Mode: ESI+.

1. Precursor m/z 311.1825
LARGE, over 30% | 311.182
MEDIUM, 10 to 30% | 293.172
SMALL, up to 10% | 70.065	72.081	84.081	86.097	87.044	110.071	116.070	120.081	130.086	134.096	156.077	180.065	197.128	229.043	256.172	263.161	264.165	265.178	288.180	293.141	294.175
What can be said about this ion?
Formula candidates: C12H27N2O7+ 0.09. Precursor loses H2O to 293.172, CH2O2 to 265.178. Fragments with one fitting formula: 134.096 C9H12N+, 120.081 C8H10N+, 86.097 C5H12N+, 84.081 C5H10N+, 72.081 C4H10N+, 70.065 C4H8N+. Elutes at 2.2 min.

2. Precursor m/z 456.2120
LARGE, over 30% | 86.097 [C5H12N+]	269.128 [C16H17N2O2+]	315.133 [C17H19N2O4+]
MEDIUM, 10 to 30% | 70.065 [C4H8N+]	72.081 [C4H10N+]	84.081 [C5H10N+]	119.073 [C8H9N+•]	254.118 [C16H16NO2+]	298.107 [C17H16NO4+]	316.138	428.218 [C23H30N3O5+ (CO lost)]	439.184 [C24H27N2O6+ (NH3 lost)]
SMALL, up to 10% | 84.045 [C4H6NO+]	107.049 [C7H7O+]	110.071 [C5H8N3+]	116.071 [C5H10NO2+]	120.081 [C8H10N+]	129.102 [C6H13N2O+]	130.087 [C6H12NO2+]	136.076 [C8H10NO+]	201.055 [C12H9O3+]	206.118 [C12H16NO2+]	215.139 [C10H19N2O3+]	252.101 [C16H14NO2+]	256.061 [C14H10NO4+]	323.092 [C19H15O5+]	383.198 [C22H27N2O4+ (C2H3NO2 lost)]	429.221
Best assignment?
Tentatively Renieramide, CC(C)CC1NC(=O)C(N)Cc2ccc(O)c(c2)Oc2ccc(cc2)CC(C(=O)O)NC1=O or a related isomer (C24H29N3O6, [M+H]+). Class: Carboxylic acids and derivatives. Estimated probability 0.52. Elutes at 2.1 min.
Chance of each structure for C24H29N3O6 [M+H]+: 0.41 Renieramide, CC(C)CC1NC(=O)C(N)Cc2ccc(O)c(c2)Oc2ccc(cc2)CC(C(=O)O)NC1=O | 0.03 CCC(C)C1NC(=O)C(N)Cc2ccc(O)c(c2)Oc2ccc(cc2)CC(C(=O)O)NC1=O (in silico) | 0.56 something else

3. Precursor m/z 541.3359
LARGE, over 30% | 112.112 [C7H14N+]	129.139 [C7H17N2+]	191.070 [C11H11O3+]	541.339 [C30H45N4O5+ precursor]
MEDIUM, 10 to 30% | 70.065 [C4H8N+]	72.081 [C4H10N+]	84.081 [C5H10N+]	86.096 [C5H12N+]	151.075 [C9H11O2+]	192.074	248.128 [C14H18NO3+]	377.255 [C20H33N4O3+]
SMALL, up to 10% | 58.066	98.096 [C6H12N+]	100.076	127.087 [C6H11N2O+]	136.076 [C8H10NO+]	155.118 [C8H15N2O+]	188.071 [C11H10NO2+]	206.117 [C12H16NO2+]	247.144 [C14H19N2O2+]	249.132	277.190 [C16H25N2O2+]	303.170 [C17H23N2O3+]	319.201 [C18H27N2O3+]	360.229	362.244 [C20H32N3O3+]	393.287
Identity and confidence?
Likely formula C30H44N4O5 ([M+H]+, ion C30H45N4O5+). Estimated probability 0.89. Elutes at 2.1 min.

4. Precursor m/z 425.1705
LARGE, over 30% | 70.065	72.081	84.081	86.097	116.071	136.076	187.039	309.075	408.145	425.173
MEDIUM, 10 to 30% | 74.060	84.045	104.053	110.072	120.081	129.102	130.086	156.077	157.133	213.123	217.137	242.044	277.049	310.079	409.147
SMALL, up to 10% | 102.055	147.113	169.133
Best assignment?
Formula candidates: C23H25N2O6+ 0.62; C15H29N4O8S+ 0.27. Assuming C23H25N2O6+: main product ions: 408.145 C23H22NO6+, 309.075 C18H13O5+, 277.049 C17H9O4+, 242.044 C13H8NO4+, 213.123 C10H17N2O3+, 187.039 C11H7O3+, 169.133 C9H17N2O+, 157.133 C8H17N2O+, 147.113 C6H15N2O2+, 136.076 C8H10NO+, 130.086 C6H12NO2+, 129.102 C6H13N2O+, 120.081 C8H10N+, 116.071 C5H10NO2+, 102.055 C4H8NO2+, 86.097 C5H12N+, 84.081 C5H10N+, 84.045 C4H6NO+, 74.060 C3H8NO+, 72.081 C4H10N+, 70.065 C4H8N+. Precursor loses NH3 to 408.145. Elutes at 2.1 min.

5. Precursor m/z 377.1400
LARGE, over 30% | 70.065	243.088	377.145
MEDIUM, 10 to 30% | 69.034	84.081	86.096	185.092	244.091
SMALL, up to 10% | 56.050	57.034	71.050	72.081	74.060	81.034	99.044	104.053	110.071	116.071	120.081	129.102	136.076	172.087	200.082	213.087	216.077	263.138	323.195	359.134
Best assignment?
Fragments with one fitting formula: 120.081 C8H10N+, 116.071 C5H10NO2+, 86.096 C5H12N+, 84.081 C5H10N+, 72.081 C4H10N+, 70.065 C4H8N+, 57.034 C3H5O+. Elutes at 2.1 min.

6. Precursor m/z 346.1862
LARGE, over 30% | 84.081	86.097	160.060 [C6H10NO4+]	187.144
MEDIUM, 10 to 30% | 70.065	101.071	114.055	129.102	130.086	142.050	215.139	329.243
SMALL, up to 10% | 72.081	74.060	84.044	110.071	112.076	116.070	120.081	128.071	141.127 [C9H17O+]	142.123	143.118	188.148	189.124	204.065	311.231	346.185 [C16H28NO7+ precursor]
Identity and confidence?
Tentative composition C16H28NO7+. This spectrum alone may not be enough to confirm it. Estimated probability 0.56. Elutes at 2.1 min.

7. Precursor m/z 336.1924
LARGE, over 30% | 70.065 [C4H8N+]	72.081 [C4H10N+]	84.081 [C5H10N+]	86.097 [C5H12N+]	120.081 [C8H10N+]	143.118 [C7H15N2O+]	159.092 [C10H11N2+]
MEDIUM, 10 to 30% | 110.071 [C5H8N3+]	112.076 [C6H10NO+]	116.071 [C5H10NO2+]	123.044 [C7H7O2+]	129.102 [C6H13N2O+]	130.065 [C9H8N+]	130.087 [C6H12NO2+]	132.081 [C9H10N+]	136.076 [C8H10NO+]	147.115	166.086 [C9H12NO2+]	170.060 [C11H8NO+]	171.113 [C8H15N2O2+]	203.091	206.155 [C13H20NO+]	319.112	336.188 [C17H26N3O4+ precursor]
SMALL, up to 10% | 69.070 [C5H9+]	138.092 [C8H12NO+]	167.070 [C9H11O3+]	175.076 [C11H11O2+]
Best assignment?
Tentatively Ala-Val-Phe, CC(N)C(=O)NC(C(=O)NC(Cc1ccccc1)C(=O)O)C(C)C or a related isomer (C17H25N3O4, [M+H]+). Estimated probability 0.51. Elutes at 2.1 min.
Chance of each structure for C17H25N3O4 [M+H]+: 0.08 Gly-Leu-Phe, CC(C)CC(NC(=O)CN)C(=O)NC(Cc1ccccc1)C(=O)O | 0.06 Ala-Val-Phe, CC(N)C(=O)NC(C(=O)NC(Cc1ccccc1)C(=O)O)C(C)C | 0.04 Val-Ala-Phe, CC(NC(=O)C(N)C(C)C)C(=O)NC(Cc1ccccc1)C(=O)O | 0.82 something else

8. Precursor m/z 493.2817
LARGE, over 30% | 86.097 [C5H12N+]	155.118 [C8H15N2O+]	265.086 [C17H13O3+]	493.281 [C28H37N4O4+ precursor]
MEDIUM, 10 to 30% | 70.065 [C4H8N+]	72.081 [C4H10N+]	84.081 [C5H10N+]	98.096 [C6H12N+]	100.076 [C5H10NO+]	112.112 [C7H14N+]	119.049 [C8H7O+]	129.139 [C7H17N2+]	229.202 [C11H25N4O+]	251.070 [C16H11O3+]	464.254 [C27H34N3O4+ (CH3N lost)]
SMALL, up to 10% | 84.044 [C4H6NO+]	120.057 [C8H8O+•]	120.081 [C8H10N+]	129.102 [C6H13N2O+]	136.075 [C8H10NO+]	157.133 [C8H17N2O+]	198.160 [C10H20N3O+]	212.175 [C11H22N3O+]	214.191 [C11H24N3O+]	266.089	322.144 [C20H20NO3+]	348.160 [C22H22NO3+]	450.240 [C26H32N3O4+ (C2H5N lost)]
Identity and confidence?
Tentative composition C28H37N4O4+. Estimated probability 0.50. Elutes at 2.2 min.
Chance of each structure for C28H36N4O4 [M+H]+: 0.21 O=C1C2c3cc(ccc3OC2c2ccc(O)cc2)C2CC(O)=NCCCN1CCCCNCCCN2 | 0.79 something else

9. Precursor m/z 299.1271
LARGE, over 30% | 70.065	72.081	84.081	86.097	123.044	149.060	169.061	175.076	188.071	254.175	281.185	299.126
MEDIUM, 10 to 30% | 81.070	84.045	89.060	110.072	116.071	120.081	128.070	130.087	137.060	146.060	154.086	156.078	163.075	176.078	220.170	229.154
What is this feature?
Fragments with one fitting formula: 120.081 C8H10N+, 116.071 C5H10NO2+, 89.060 C4H9O2+, 86.097 C5H12N+, 84.081 C5H10N+, 84.045 C4H6NO+, 81.070 C6H9+, 72.081 C4H10N+, 70.065 C4H8N+. Elutes at 2.1 min.

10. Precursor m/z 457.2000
LARGE, over 30% | 70.065 [C4H8N+]	72.081 [C4H10N+]	86.097 [C5H12N+]	136.076 [C8H10NO+]	206.118 [C12H16NO2+]	222.113 [C12H16NO3+]	269.128 [C16H17N2O2+]	315.133 [C17H19N2O4+]
MEDIUM, 10 to 30% | 84.045 [C4H6NO+]	84.081 [C5H10N+]	107.049 [C7H7O+]	110.071	116.071 [C5H10NO2+]	119.073 [C8H9N+•]	120.081 [C8H10N+]	129.102 [C6H13N2O+]	185.129 [C9H17N2O2+]	201.055 [C12H9O3+]	205.134 [C12H17N2O+]	254.118 [C16H16NO2+]	256.061 [C14H10NO4+]	298.106 [C17H16NO4+]	316.137	323.091 [C19H15O5+]	422.157 [C24H24NO6+ (H2O + NH3 lost)]	428.219	439.186 [C24H27N2O6+ (H2O lost)]
SMALL, up to 10% | 157.134 [C8H17N2O+]
Identity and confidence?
Tentative composition C24H29N2O7+. A better scan would help confirm this. Estimated probability 0.65. Elutes at 2.1 min.
Chance of each structure for C24H28N2O7 [M+H]+: 0.10 COc1cc(C2c3cc(O)c(OC)cc3C=C(C(=O)O)C2C(=O)NCCCCN)ccc1O (in silico) | 0.90 something else

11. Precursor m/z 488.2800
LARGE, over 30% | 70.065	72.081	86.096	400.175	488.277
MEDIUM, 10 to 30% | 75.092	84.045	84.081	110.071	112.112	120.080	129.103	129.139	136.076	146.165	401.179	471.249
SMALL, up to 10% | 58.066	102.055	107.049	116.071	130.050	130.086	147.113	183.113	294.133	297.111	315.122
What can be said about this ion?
Fragments with one fitting formula: 147.113 C6H15N2O2+, 146.165 C7H20N3+, 130.050 C5H8NO3+, 129.139 C7H17N2+, 120.080 C8H10N+, 116.071 C5H10NO2+, 112.112 C7H14N+, 102.055 C4H8NO2+, 86.096 C5H12N+, 84.081 C5H10N+, 84.045 C4H6NO+, 75.092 C3H11N2+, 72.081 C4H10N+, 70.065 C4H8N+, 58.066 C3H8N+. Elutes at 2.1 min.

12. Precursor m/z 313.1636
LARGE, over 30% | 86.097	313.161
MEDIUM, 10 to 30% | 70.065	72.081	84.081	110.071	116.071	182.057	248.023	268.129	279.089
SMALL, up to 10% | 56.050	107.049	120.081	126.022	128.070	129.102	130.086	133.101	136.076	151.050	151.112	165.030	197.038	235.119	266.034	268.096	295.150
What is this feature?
Precursor loses C6H10O5 to 151.112, C6H12O6 to 133.101. Fragments with one fitting formula: 151.112 C10H15O+, 133.101 C10H13+, 120.081 C8H10N+, 116.071 C5H10NO2+, 86.097 C5H12N+, 84.081 C5H10N+, 72.081 C4H10N+, 70.065 C4H8N+, 56.050 C3H6N+. Elutes at 2.1 min.

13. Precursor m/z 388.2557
LARGE, over 30% | 86.096	89.060 [C4H9O2+]	133.086 [C6H13O3+]
MEDIUM, 10 to 30% | 70.065	72.081	74.060	84.081	120.081	177.112 [C8H17O4+]	371.228 [C16H35O9+ (NH3 lost)]
SMALL, up to 10% | 56.050	84.045	87.044	87.100	110.071	116.071	129.102	130.086	134.089	136.076	143.118	147.113	157.133	173.128	185.129	189.124	201.123	203.140
Which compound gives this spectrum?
The ion is C16H38NO9+. Class: Organooxygen compounds. A better scan would help confirm this. Estimated probability 0.91. Elutes at 2.1 min.

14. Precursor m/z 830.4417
LARGE, over 30% | 60.045 [C2H6NO+]	84.045 [C4H6NO+]	86.097 [C5H12N+]	101.071 [C4H9N2O+]	207.064	216.098	344.156
MEDIUM, 10 to 30% | 70.066 [C4H8N+]	105.066 [C3H9N2O2+]	181.061 [C8H9N2O3+]	242.150 [C11H20N3O3+]	356.194	457.240
SMALL, up to 10% | 72.081 [C4H10N+]	84.081 [C5H10N+]	126.055 [C6H8NO2+]	129.066 [C5H9N2O2+]	132.102 [C6H14NO2+]	134.061 [C8H8NO+]	147.077 [C5H11N2O3+]	175.039 [C10H7O3+]	197.128 [C10H17N2O2+]	198.086 [C8H12N3O3+]	214.155 [C10H20N3O2+]	217.101	225.127 [C16H17O+]	355.709	536.185
Which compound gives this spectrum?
Likely formula C34H59N11O13 ([M+H]+, ion C34H60N11O13+). Estimated probability 0.73. Elutes at 2.1 min.

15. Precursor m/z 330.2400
LARGE, over 30% | 72.081 [C4H10N+]	86.097 [C5H12N+]	185.165 [C10H21N2O+]	213.160 [C11H21N2O2+]
MEDIUM, 10 to 30% | 70.065 [C4H8N+]	84.081 [C5H10N+]	120.081 [C8H10N+]	136.076 [C8H10NO+]	140.068	231.171 [C11H23N2O3+ (C5H9NO lost)]
SMALL, up to 10% | 55.055	60.045	73.084	84.044	87.055 [C3H7N2O+]	87.100	110.071 [C5H8N3+]	116.070	118.086	123.044	124.087	129.102 [C6H13N2O+]	130.087	147.113	186.169	207.124	214.163	257.186
Best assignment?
Likely formula C16H31N3O4 ([M+H]+, ion C16H32N3O4+). Estimated probability 0.99. Elutes at 2.0 min.
Chance of each structure for C16H31N3O4 [M+H]+: 0.11 Leu-Val-Val, CC(C)CC(N)C(=O)NC(C(=O)NC(C(=O)O)C(C)C)C(C)C | 0.05 Ile-Val-Val, CCC(C)C(N)C(=O)NC(C(=O)NC(C(=O)O)C(C)C)C(C)C | 0.05 Val-Ile-Val, CCC(C)C(NC(=O)C(N)C(C)C)C(=O)NC(C(=O)O)C(C)C | 0.03 Val-Leu-Val, CC(C)CC(NC(=O)C(N)C(C)C)C(=O)NC(C(=O)O)C(C)C | 0.76 something else

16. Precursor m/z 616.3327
LARGE, over 30% | 70.066 [C4H8N+]	72.081 [C4H10N+]	86.097 [C5H12N+]	120.081 [C8H10N+]
MEDIUM, 10 to 30% | 84.045 [C4H6NO+]	84.081 [C5H10N+]	101.071 [C4H9N2O+]	102.055 [C4H8NO2+]	110.071 [C5H8N3+]	116.071 [C5H10NO2+]	136.076 [C8H10NO+]	196.144 [C10H18N3O+]	197.129 [C10H17N2O2+]
SMALL, up to 10% | 74.060 [C3H8NO+]	87.055 [C3H7N2O+]	129.065 [C5H9N2O2+]	129.102 [C6H13N2O+]	132.102 [C6H14NO2+]	137.060 [C8H9O2+]	147.076 [C5H11N2O3+]	173.129 [C8H17N2O2+]	181.048	181.063	187.072	214.156	225.123 [C11H17N2O3+]	242.149 [C11H20N3O3+]	345.159
Annotation?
Likely formula C26H45N7O10 ([M+H]+, ion C26H46N7O10+). A better scan would help confirm this. Estimated probability 0.89. Elutes at 2.2 min.

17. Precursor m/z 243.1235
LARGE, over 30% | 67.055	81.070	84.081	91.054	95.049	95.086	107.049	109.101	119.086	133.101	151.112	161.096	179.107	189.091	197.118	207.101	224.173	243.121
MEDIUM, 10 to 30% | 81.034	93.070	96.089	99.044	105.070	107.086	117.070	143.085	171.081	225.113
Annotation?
Precursor loses CH2O2 to 197.118, 3 H2O to 189.091, CH2O2 + H2O to 179.107, C6H10O5 to 81.070. Fragments with one fitting formula: 133.101 C10H13+, 119.086 C9H11+, 109.101 C8H13+, 107.086 C8H11+, 105.070 C8H9+, 95.086 C7H11+, 93.070 C7H9+, 91.054 C7H7+, 84.081 C5H10N+, 81.070 C6H9+, 67.055 C5H7+. Elutes at 2.2 min.

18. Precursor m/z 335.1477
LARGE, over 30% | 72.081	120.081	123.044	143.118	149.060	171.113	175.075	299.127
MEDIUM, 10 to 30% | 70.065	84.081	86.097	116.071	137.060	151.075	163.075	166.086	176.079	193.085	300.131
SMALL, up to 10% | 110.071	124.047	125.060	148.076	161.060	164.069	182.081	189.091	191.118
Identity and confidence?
Precursor loses 2 H2O to 299.127. Fragments with one fitting formula: 120.081 C8H10N+, 116.071 C5H10NO2+, 86.097 C5H12N+, 84.081 C5H10N+, 72.081 C4H10N+, 70.065 C4H8N+. Elutes at 2.1 min.

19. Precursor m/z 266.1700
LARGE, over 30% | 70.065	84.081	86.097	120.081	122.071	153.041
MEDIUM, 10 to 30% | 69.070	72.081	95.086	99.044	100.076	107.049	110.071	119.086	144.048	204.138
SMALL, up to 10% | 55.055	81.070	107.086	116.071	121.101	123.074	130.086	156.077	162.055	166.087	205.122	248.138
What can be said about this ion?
Fragments with one fitting formula: 120.081 C8H10N+, 119.086 C9H11+, 116.071 C5H10NO2+, 107.086 C8H11+, 95.086 C7H11+, 86.097 C5H12N+, 84.081 C5H10N+, 81.070 C6H9+, 72.081 C4H10N+, 70.065 C4H8N+, 69.070 C5H9+, 55.055 C4H7+. Elutes at 2.1 min.

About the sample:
Organism: Mus musculus
Mass spectrometer: Q Exactive
Preparation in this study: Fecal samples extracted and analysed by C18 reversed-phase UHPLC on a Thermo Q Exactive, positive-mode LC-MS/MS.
Sample: time: day 4 of sleep disruption; treatment: sleep disruption; strain: C57BL/6N; method: C18 RP UHPLC, Q Exactive, positive mode; material: feces; medium: regular chow diet; latitude and longitude as deposited: 42.06 N, 87.67 W
Title: ONR MouseStudy
